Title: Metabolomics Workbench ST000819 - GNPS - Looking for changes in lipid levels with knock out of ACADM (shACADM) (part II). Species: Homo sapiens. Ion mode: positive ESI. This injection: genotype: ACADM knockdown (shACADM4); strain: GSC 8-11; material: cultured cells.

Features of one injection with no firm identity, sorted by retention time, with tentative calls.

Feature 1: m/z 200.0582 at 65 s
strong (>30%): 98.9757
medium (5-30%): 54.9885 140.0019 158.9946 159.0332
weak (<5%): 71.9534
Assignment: Reads as calcium adduct ion (CaC7H14NO3+).

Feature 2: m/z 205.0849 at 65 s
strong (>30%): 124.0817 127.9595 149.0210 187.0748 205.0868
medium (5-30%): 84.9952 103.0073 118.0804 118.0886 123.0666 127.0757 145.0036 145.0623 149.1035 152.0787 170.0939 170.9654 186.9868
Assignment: Best ion formula, uncertain: C12H13O3+. Some main peaks are unassigned, so the spectrum may be mixed.

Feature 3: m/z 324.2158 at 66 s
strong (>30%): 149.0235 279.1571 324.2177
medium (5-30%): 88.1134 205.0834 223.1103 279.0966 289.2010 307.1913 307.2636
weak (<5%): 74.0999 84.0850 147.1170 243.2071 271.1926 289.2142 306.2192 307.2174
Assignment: [M+NH4]+ of C18H26O4; probably Dipentyl phthalate, CCCCCOC(=O)c1ccccc1C(=O)OCCCCC or a near isomer. Likely class: Benzene and substituted derivatives. This scan alone may not settle the call.
Annotated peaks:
  147.1170: C11H15+ (C7H15NO4 lost)
  149.0235: C8H5O3+ (C10H25NO lost)
  279.1571: C16H23O4+ (C2H7N lost)
  307.1913: C18H27O4+ (NH3 lost)
  324.2177: precursor
Ranked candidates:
  Dipentyl phthalate, CCCCCOC(=O)c1ccccc1C(=O)OCCCCC as [M+NH4]+: 0.36
  CCCCCC(O)C=CCN(C)CC(O)c1ccc(O)c(O)c1 as [M+H]+: 0.07
  something else: 0.57

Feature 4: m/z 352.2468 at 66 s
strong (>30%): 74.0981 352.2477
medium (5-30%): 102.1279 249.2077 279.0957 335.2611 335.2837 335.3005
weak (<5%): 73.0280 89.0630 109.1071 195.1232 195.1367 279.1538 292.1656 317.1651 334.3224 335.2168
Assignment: Best ion formula, uncertain: C20H34NO4+. The call may need more than this one scan. Some main peaks are unassigned, so the spectrum may be mixed.

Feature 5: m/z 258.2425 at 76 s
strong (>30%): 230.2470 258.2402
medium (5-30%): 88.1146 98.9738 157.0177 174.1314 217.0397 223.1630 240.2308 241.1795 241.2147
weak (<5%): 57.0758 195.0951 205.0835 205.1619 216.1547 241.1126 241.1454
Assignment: Tentative formulas, best first: C15H32NO2+ (score 0.80, explains 30%). The first would be C15H31NO2 as [M+H]+. Assuming C15H32NO2+: main product ions: 241.2147 C15H29O2+, 240.2308 C15H30NO+, 230.2470 C14H32NO+.

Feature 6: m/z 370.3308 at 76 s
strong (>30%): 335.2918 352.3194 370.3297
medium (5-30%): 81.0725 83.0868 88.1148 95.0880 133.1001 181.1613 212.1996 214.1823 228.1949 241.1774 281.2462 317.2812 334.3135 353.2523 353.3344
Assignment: Best ion formula, uncertain: C22H44NO3+. This ion alone may not settle the call.
Annotated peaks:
  133.1001: C10H13+
  212.1996: C13H26NO+ (C9H18O2 lost)
  228.1949: C13H26NO2+ (C9H18O lost)
  281.2462: C18H33O2+ (C4H11NO lost)
  335.2918: C22H39O2+ (H2O + NH3 lost)
  352.3194: C22H42NO2+ (H2O lost)
  370.3297: precursor

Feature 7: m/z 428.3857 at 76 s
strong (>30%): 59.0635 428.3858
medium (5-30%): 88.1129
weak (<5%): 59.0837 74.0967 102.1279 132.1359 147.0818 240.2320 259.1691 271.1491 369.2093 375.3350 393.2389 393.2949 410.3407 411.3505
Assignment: By mass alone: 102.1279 C6H16N+, 88.1129 C5H14N+.

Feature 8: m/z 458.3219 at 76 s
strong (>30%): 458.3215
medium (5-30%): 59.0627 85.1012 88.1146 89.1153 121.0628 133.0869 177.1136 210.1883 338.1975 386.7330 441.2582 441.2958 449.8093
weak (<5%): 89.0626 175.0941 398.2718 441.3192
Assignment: Precursor loses NH3 to 441.2958. By mass alone: 85.1012 C6H13+.

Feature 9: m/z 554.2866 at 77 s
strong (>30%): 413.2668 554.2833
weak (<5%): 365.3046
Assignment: Precursor loses C2H8NO4P to 413.2668. Tentative formulas, best first: C28H45NO8P+ (score 0.20, explains 100%).

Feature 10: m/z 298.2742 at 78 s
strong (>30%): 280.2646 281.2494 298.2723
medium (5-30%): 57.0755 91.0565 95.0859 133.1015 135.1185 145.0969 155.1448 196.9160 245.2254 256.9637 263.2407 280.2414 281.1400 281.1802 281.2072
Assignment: Best ion formula, uncertain: C18H36NO2+.

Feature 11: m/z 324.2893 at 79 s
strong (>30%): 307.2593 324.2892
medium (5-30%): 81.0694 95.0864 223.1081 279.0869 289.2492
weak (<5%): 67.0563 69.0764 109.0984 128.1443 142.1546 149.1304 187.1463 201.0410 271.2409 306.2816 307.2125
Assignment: The ion is C20H38NO2+.

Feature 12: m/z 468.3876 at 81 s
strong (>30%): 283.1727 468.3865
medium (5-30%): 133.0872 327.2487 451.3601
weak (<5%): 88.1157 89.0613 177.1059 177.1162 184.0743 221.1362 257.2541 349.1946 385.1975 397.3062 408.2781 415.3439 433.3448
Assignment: Best ion formula, uncertain: C24H54NO7+. The call may need more than this one scan.

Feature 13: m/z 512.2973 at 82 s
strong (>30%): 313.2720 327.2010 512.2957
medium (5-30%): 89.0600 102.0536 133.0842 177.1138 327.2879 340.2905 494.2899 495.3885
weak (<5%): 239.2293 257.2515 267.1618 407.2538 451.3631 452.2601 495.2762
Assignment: The ion is C23H47NO9P+. Likely class: Glycerophospholipids. This scan alone may not settle the call.
Annotated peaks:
  89.0600: C4H9O2+
  313.2720: C19H37O3+ (C4H10NO6P lost)
  327.2879: C20H39O3+ (C3H8NO6P lost)
  494.2899: C23H45NO8P+ (H2O lost)
  512.2957: precursor

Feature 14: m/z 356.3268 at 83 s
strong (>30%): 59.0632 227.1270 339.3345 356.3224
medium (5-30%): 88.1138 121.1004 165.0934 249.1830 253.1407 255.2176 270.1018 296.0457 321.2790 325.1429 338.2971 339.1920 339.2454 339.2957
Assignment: By mass alone: 121.1004 C9H13+.

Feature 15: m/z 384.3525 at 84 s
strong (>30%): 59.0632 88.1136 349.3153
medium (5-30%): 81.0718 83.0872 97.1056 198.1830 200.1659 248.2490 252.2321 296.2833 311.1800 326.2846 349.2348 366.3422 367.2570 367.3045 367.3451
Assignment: Precursor loses H2O to 366.3422, H2O + NH3 to 349.3153.
